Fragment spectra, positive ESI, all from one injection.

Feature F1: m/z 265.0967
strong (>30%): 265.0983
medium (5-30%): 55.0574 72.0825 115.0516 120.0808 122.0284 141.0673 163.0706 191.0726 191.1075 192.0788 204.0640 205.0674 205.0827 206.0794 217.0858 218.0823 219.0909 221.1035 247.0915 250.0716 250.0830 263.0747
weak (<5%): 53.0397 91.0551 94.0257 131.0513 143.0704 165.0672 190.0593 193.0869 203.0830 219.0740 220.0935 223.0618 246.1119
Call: Best ion formula, uncertain: C16H13N2O2+. This scan alone may not settle the call. Elutes at 11.0 min.

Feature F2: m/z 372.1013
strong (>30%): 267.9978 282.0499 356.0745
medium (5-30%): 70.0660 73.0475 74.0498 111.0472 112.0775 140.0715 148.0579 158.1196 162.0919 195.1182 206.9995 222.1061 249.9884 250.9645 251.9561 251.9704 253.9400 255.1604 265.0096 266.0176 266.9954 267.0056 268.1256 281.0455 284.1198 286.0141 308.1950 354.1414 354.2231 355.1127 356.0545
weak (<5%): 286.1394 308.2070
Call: By mass alone: 140.0715 C7H10NO2+, 70.0660 C4H8N+. Formula: undetermined. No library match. Elutes at 11.1 min.

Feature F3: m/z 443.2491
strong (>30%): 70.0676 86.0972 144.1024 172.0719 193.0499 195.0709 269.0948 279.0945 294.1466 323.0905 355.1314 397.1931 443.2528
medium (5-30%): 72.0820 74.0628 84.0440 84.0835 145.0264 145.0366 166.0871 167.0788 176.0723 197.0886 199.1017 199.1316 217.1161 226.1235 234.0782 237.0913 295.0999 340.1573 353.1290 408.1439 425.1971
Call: By mass alone: 86.0972 C5H12N+, 84.0440 C4H6NO+, 72.0820 C4H10N+. Formula: undetermined. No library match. Elutes at 11.1 min.

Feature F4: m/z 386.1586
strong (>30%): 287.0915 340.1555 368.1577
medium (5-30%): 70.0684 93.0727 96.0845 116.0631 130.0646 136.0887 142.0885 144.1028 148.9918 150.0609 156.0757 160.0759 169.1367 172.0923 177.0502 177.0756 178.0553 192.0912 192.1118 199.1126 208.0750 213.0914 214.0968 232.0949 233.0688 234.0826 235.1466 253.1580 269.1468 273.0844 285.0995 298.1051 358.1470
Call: Precursor loses CH2O2 to 340.1555. By mass alone: 144.1028 C7H14NO2+. Formula: undetermined. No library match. Elutes at 11.1 min.

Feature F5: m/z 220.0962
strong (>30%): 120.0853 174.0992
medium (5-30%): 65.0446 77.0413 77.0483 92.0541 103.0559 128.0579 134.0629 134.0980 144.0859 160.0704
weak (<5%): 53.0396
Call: Best ion formula, uncertain: C12H14NO3+. Some main peaks are unassigned, so the spectrum may be mixed. Elutes at 11.0 min.

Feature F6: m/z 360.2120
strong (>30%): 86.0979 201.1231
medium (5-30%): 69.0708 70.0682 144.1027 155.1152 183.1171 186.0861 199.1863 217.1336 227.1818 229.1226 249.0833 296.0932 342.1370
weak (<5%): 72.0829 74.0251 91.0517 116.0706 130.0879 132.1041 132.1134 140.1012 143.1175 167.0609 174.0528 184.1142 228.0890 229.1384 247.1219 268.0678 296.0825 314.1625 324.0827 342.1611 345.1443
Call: Likely formula C16H29N3O6 ([M+H]+, ion C16H30N3O6+). Elutes at 11.1 min.
Possible structures for C16H29N3O6 [M+H]+ (probability): 0.13 Leu-Asp-Leu, CC(C)CC(N)C(=O)NC(CC(=O)O)C(=O)NC(CC(C)C)C(=O)O; 0.09 Ile-Asp-Ile, CCC(C)C(N)C(=O)NC(CC(=O)O)C(=O)NC(C(=O)O)C(C)CC; 0.08 Asp-Ile-Leu, CCC(C)C(NC(=O)C(N)CC(=O)O)C(=O)NC(CC(C)C)C(=O)O; 0.07 Asp-Ile-Ile, CCC(C)C(NC(=O)C(NC(=O)C(N)CC(=O)O)C(C)CC)C(=O)O; 0.06 Leu-Asp-Ile, CCC(C)C(NC(=O)C(CC(=O)O)NC(=O)C(N)CC(C)C)C(=O)O; 0.57 not listed
Peak formulas, by exact mass: 69.0708: C5H9+; 144.1027: C7H14NO2+; 183.1171: C14H15+; 201.1231: C9H17N2O3+; 217.1336: C13H17N2O+; 229.1226: C15H17O2+

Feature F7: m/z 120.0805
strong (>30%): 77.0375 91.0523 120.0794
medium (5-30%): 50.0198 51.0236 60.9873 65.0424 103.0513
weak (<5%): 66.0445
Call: The ion is C8H10N+. Possibly formed in the source. Elutes at 11.1 min.

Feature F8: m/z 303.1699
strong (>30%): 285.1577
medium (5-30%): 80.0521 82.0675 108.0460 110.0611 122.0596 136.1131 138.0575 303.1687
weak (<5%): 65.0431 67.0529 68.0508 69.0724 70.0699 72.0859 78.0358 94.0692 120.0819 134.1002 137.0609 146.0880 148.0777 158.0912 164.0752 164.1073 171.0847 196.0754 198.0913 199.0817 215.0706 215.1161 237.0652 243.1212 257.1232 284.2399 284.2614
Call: By mass alone: 136.1131 C9H14N+, 110.0611 C6H8NO+. Formula: undetermined. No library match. Elutes at 11.1 min.

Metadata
Source given for the study: vinegar
Mass spectrometer: Agilent 5977B,  TripleTOF5600
Material: commercial vinegar
Title: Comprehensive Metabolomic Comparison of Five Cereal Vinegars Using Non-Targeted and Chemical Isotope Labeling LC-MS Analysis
Keywords: GC-MS, LC-MS
